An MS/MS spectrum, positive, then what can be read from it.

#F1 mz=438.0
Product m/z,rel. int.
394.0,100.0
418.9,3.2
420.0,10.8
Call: Likely inorganic or metal-containing ion. This scan alone may not settle the call. RT = 8.6 min Energy setting: 35.

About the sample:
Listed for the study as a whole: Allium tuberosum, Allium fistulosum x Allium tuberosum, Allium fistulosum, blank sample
Acquired on: LTQ-FT (Thermo Fisher Scientific)
This injection: tissue: leaf; cultivar: Kinumidori; organism: Allium tuberosum
Data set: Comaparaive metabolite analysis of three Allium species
